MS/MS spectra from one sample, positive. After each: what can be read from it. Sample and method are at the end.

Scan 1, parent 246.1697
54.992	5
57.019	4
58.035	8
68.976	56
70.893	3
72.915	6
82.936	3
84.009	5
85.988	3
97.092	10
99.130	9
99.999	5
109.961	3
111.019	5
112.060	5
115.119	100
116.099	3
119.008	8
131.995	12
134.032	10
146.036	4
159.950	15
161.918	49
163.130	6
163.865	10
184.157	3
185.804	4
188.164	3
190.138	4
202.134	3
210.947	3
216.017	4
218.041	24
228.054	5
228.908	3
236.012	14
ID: Tentative composition C12H24NO4+. A better scan would help confirm this. Much of the strong signal is not assigned to this ion. Observed at 24.1 min.

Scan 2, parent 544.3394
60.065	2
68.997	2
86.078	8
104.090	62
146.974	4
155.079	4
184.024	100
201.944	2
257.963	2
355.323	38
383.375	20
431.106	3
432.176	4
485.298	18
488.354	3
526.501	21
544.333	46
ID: Tentative composition C26H52NNaO7P+. Another ion of the same compound would help confirm this. Observed at 24.2 min.

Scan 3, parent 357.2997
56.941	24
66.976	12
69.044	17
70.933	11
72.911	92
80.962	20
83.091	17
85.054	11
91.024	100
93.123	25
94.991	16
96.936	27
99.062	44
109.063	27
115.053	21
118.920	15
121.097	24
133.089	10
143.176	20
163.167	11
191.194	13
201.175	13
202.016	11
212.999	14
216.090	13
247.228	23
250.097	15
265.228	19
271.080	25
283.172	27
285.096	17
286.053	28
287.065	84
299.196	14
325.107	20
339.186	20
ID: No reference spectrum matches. No confident formula. Observed at 24.1 min.

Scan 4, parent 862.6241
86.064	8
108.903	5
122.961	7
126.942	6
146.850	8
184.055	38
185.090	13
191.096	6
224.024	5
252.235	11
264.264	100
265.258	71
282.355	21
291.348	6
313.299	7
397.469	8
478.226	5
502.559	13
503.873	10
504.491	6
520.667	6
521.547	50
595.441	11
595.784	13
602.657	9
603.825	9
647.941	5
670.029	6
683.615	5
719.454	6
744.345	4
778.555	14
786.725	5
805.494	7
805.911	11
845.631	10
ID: Tentative composition C46H88NO13+. Much of the strong signal is not assigned to this ion. Observed at 24.1 min.

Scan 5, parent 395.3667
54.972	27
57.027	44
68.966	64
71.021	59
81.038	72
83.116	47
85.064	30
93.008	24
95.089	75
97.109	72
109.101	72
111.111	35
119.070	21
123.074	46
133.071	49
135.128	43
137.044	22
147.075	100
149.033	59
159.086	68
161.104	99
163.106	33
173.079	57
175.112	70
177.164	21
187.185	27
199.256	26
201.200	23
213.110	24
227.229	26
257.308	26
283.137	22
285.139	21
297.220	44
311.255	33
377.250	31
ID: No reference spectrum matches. No confident formula. Observed at 24.2 min.

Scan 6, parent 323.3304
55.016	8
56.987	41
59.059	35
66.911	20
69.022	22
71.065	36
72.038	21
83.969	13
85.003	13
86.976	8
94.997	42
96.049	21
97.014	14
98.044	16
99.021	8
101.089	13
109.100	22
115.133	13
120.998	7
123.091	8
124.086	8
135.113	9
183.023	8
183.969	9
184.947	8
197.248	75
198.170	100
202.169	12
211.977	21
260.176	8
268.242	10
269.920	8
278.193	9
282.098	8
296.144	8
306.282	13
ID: Ion formula C22H43O+; adduct and structure open. A better scan would help confirm this. Much of the strong signal is not assigned to this ion. Observed at 24.2 min.

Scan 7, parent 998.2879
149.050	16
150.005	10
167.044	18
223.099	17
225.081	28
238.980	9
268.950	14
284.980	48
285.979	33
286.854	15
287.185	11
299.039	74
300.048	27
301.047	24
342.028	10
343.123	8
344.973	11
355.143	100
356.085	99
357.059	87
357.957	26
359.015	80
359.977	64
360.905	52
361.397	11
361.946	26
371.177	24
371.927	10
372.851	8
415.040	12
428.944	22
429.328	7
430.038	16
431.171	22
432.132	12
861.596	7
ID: Likely siloxane background ion. A better scan would help confirm this. Confidence 0.93. Observed at 24.2 min.

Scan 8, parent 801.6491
86.073	5
184.075	100 <C12H10NO+>
184.989	11
618.578	16 <C40H76NO3+>
742.555	8
801.648	10 <C45H90N2O7P+ (precursor)>
ID: Tentative composition C45H90N2O7P+. Confidence 0.75. Observed at 24.2 min.

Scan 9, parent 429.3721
56.995	9
69.033	3
71.074	9
81.105	3
83.069	3
85.112	6
95.087	5
137.150	2
139.081	4
149.048	9
163.122	24
165.091	100 <C10H13O2+>
175.140	6
177.083	12
179.096	3
187.144	4
189.199	3
191.107	13 <C12H15O2+>
201.192	6
203.095	7
204.147	5
205.073	16
215.120	3
219.165	12
233.149	6
247.213	3
261.155	3
275.191	3
289.188	4
303.246	4
317.281	4
359.100	6
373.334	4
401.411	6
411.377	4
429.372	46 <C29H49O2+ (precursor)>
ID: Tentative composition C29H49O2+. Confidence 0.57. Observed at 24.2 min.

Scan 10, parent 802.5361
86.085	8
146.958	5
184.031	100
185.067	16 <C8H11NO4+•>
186.013	2
619.480	5 <C36H69NaO4P+>
620.525	22
744.575	10
ID: A weak lead: PC 36:5, C44H78NO8P, [M+Na]+. Another ion of the same compound would help confirm this. Confidence 0.65. Observed at 24.2 min.

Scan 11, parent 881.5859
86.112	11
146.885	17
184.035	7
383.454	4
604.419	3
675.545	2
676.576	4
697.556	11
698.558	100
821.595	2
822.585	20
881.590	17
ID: A weak lead: PC 42:8, C50H84NO8P, [M+Na]+. What was isolated is the M+1 isotope of that ion. Confidence 0.60. Observed at 24.2 min.

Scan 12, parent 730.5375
86.110	8
146.918	15
184.085	100
185.120	3
524.567	3
525.565	10
545.465	2
546.534	6
547.494	16 <C35H65NO3+•>
670.560	2
671.509	13
730.534	14 <C40H77NO8P+ (precursor)>
ID: C40H77NO8P+; most likely C40H76NO8P as [M+H]+. No structure assigned. A better scan would help confirm this. Confidence 0.87. Observed at 24.2 min.

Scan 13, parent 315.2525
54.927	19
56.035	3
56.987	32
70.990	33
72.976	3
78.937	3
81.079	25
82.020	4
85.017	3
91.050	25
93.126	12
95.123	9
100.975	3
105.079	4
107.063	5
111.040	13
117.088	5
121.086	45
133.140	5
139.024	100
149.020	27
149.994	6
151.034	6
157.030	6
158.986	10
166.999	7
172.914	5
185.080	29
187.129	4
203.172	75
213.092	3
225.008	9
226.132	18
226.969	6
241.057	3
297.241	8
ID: Tentative composition C18H35O4+. A better scan would help confirm this. Much of the strong signal is not assigned to this ion. Observed at 24.2 min.

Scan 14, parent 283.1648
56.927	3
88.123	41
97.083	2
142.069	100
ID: Tentative composition C14H23N2O4+. A better scan would help confirm this. Much of the strong signal is not assigned to this ion. Observed at 24.2 min.

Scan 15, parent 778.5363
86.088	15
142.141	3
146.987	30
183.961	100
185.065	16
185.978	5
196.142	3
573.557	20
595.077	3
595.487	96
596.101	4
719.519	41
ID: Tentative composition C42H78NNaO8P+. A better scan would help confirm this. Observed at 24.2 min.

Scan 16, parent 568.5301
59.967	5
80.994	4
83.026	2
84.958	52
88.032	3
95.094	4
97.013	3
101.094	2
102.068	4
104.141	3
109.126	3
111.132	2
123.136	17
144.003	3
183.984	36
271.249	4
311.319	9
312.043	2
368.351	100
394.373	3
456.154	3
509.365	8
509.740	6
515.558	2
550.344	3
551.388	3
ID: Ion formula C35H70NO4+; adduct and structure open. Observed at 24.1 min.

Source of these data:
Organism: Homo sapiens
Acquired on: Orbitrap Eclipse
Preparation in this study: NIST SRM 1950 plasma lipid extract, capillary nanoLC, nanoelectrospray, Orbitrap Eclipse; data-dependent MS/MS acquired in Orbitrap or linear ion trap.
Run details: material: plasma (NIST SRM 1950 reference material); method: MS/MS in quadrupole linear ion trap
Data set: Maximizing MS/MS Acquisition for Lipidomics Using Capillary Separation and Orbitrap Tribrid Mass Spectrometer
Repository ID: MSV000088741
